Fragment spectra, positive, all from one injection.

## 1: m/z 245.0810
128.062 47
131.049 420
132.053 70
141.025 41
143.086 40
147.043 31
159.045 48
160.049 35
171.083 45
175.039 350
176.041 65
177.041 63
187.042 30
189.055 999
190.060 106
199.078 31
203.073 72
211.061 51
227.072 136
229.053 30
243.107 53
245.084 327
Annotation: C14H13O4+; most likely C14H12O4 as [M+H]+. No structure assigned. Confidence 0.72. Eluted at 6.5 min.
Peaks:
131.049 C9H7O+
143.086 C11H11+
159.045 C10H7O2+
175.039 C10H7O3+
189.055 C11H9O3+
245.084 C14H13O4+ (precursor)

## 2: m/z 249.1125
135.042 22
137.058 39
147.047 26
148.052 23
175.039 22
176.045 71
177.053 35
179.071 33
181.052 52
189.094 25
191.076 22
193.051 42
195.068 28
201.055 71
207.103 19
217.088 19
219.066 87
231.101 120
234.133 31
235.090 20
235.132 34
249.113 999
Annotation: Ion formula C14H17O4+; adduct and structure open. This scan alone may not settle the call. Eluted at 6.6 min.

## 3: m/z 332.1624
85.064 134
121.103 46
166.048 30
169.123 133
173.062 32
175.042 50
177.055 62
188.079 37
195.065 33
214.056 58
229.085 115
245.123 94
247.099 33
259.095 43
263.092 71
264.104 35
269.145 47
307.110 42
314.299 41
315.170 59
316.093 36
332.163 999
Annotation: Ion formula C20H23NNaO2+; adduct and structure open. Another ion of the same compound would help confirm this. Eluted at 6.6 min.

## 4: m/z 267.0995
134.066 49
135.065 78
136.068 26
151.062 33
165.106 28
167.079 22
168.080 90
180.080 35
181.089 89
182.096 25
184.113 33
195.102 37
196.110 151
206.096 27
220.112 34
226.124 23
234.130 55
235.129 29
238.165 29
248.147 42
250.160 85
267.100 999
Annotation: Best ion formula, uncertain: C15H16NaO3+. Eluted at 6.6 min.

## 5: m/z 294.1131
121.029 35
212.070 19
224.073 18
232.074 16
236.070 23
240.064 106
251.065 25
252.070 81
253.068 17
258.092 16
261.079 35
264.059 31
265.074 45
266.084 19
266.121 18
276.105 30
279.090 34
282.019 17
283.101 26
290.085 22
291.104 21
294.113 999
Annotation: Best ion formula, uncertain: C18H16NO3+. Eluted at 6.6 min.

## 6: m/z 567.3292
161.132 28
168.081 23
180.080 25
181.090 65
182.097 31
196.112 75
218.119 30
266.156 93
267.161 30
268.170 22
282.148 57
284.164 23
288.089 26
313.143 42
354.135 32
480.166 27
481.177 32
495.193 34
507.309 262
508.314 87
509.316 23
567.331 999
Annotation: Best ion formula, uncertain: C32H48NaO7+. This scan alone may not settle the call. Eluted at 6.7 min.

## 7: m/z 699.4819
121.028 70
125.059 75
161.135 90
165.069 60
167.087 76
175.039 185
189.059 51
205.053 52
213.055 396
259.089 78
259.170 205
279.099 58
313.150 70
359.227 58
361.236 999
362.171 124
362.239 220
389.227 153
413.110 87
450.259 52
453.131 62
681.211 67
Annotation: Best ion formula, uncertain: C40H68NaO8+. This scan alone may not settle the call. Confidence 0.83. Eluted at 6.7 min.
Peaks:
121.028 C7H5O2+
125.059 C7H9O2+
165.069 C13H9+
175.039 C10H7O3+
213.055 C13H9O3+
259.170 C17H23O2+
361.236 C20H34NaO4+
362.171 C18H27NaO6+•

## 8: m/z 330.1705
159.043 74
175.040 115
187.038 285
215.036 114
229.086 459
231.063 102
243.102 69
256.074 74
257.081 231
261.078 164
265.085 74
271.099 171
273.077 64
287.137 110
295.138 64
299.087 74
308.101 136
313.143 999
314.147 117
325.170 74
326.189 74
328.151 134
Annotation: C19H24NO4+; most likely C19H20O4 as [M+NH4]+. No structure assigned. Confidence 0.80. Eluted at 6.7 min.
Peaks:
159.043 C10H7O2+
229.086 C14H13O3+
243.102 C15H15O3+
257.081 C15H13O4+
313.143 C19H21O4+

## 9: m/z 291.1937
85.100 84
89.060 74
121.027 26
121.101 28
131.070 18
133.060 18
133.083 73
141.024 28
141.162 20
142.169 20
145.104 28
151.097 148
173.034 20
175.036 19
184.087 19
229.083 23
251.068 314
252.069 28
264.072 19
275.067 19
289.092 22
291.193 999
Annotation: By mass alone: 131.070 C6H11O3+, 121.101 C9H13+, 89.060 C4H9O2+. Eluted at 6.8 min.

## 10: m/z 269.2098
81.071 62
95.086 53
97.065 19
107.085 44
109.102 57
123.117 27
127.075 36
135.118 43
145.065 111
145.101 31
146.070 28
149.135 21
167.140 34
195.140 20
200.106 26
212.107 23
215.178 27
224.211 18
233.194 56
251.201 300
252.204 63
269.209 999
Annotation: By mass alone: 123.117 C9H15+, 97.065 C6H9O+, 95.086 C7H11+. Eluted at 6.8 min.

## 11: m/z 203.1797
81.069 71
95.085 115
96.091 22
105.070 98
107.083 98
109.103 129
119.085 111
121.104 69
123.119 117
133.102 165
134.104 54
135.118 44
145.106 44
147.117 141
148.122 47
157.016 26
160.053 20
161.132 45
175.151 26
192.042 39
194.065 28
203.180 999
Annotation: Ion formula C15H23+; adduct and structure open. This scan alone may not settle the call. Eluted at 6.8 min.

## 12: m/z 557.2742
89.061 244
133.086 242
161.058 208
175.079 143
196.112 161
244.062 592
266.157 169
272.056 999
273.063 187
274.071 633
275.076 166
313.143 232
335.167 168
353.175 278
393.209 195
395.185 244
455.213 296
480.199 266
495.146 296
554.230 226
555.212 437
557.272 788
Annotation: Best ion formula, uncertain: C31H41O9+. This scan alone may not settle the call. Some main peaks are unassigned, so the spectrum may be mixed. Eluted at 6.9 min.

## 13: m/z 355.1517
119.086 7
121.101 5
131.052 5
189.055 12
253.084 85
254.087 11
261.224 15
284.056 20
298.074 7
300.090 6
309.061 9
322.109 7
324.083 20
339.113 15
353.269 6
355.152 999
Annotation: Best ion formula, uncertain: C19H24NaO5+. Confidence 0.51. Eluted at 7.0 min.
Peaks:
119.086 C9H11+
121.101 C9H13+
189.055 C11H9O3+
253.084 C14H14NaO3+
355.152 C19H24NaO5+ (precursor)

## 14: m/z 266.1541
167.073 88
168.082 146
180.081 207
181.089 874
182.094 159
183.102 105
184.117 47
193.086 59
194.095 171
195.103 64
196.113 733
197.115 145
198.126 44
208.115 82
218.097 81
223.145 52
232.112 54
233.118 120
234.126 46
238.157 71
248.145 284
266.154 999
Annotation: C18H20NO+; most likely C18H19NO as [M+H]+. No structure assigned. This scan alone may not settle the call. Confidence 0.81. Eluted at 7.0 min.
Peaks:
167.073 C12H9N+•
168.082 C12H10N+
180.081 C13H10N+
181.089 C13H11N+•
196.113 C14H14N+
218.097 C16H12N+
232.112 C17H14N+
266.154 C18H20NO+ (precursor)

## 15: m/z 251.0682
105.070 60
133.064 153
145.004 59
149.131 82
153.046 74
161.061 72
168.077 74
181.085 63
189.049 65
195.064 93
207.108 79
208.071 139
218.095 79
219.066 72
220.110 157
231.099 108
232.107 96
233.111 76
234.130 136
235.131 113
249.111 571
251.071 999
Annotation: By mass alone: 105.070 C8H9+. Eluted at 7.1 min.

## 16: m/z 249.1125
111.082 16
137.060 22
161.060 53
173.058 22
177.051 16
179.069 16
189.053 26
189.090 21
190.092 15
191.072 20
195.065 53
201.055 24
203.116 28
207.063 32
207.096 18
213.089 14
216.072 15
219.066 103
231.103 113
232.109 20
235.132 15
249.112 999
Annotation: Ion formula C14H17O4+; adduct and structure open. Eluted at 7.1 min.

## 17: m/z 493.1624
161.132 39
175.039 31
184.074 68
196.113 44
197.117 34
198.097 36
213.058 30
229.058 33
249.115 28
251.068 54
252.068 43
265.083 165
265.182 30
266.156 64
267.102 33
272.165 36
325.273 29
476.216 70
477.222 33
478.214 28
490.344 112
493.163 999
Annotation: By mass alone: 161.132 C12H17+. Eluted at 7.1 min.

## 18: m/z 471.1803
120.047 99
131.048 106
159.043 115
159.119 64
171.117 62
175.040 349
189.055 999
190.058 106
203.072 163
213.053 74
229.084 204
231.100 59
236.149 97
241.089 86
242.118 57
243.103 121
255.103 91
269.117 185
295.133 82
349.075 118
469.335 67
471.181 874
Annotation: Best ion formula, uncertain: C29H27O6+. This scan alone may not settle the call. Eluted at 7.1 min.

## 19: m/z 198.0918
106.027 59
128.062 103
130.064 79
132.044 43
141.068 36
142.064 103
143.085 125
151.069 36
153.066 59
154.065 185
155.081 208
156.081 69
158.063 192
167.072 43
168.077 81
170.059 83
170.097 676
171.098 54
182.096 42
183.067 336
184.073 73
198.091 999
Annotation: Best ion formula, uncertain: C13H12NO+. This spectrum alone may not be enough to confirm it. Confidence 0.84. Eluted at 7.1 min.
Peaks:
128.062 C10H8+•
130.064 C9H8N+
132.044 C8H6NO+
154.065 C11H8N+
156.081 C11H10N+
170.059 C11H8NO+
170.097 C12H12N+
183.067 C12H9NO+•
198.091 C13H12NO+ (precursor)

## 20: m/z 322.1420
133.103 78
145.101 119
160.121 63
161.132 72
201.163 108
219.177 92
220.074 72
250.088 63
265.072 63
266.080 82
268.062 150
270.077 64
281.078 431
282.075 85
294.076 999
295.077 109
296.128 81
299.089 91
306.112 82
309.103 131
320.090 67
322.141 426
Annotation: By mass alone: 161.132 C12H17+, 145.101 C11H13+. Eluted at 7.1 min.

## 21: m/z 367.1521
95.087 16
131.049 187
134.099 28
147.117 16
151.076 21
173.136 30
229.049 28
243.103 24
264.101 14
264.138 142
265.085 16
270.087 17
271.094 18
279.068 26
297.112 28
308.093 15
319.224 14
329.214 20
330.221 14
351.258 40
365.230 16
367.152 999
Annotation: Best ion formula, uncertain: C20H24NaO5+. Eluted at 7.2 min.

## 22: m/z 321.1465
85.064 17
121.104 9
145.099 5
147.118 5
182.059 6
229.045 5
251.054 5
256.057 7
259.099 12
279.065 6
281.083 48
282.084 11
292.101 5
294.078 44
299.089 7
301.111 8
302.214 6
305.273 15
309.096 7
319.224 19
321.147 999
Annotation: Ion formula C19H22NaO3+; adduct and structure open. Another ion of the same compound would help confirm this. Eluted at 7.2 min.

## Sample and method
Source: Citrus sinensis
MS platform: maXis 4G
Preparation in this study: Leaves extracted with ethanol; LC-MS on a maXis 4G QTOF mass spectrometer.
This injection: method: maXis 4G LC-MS; extract: ethanol; material: leaf
Study: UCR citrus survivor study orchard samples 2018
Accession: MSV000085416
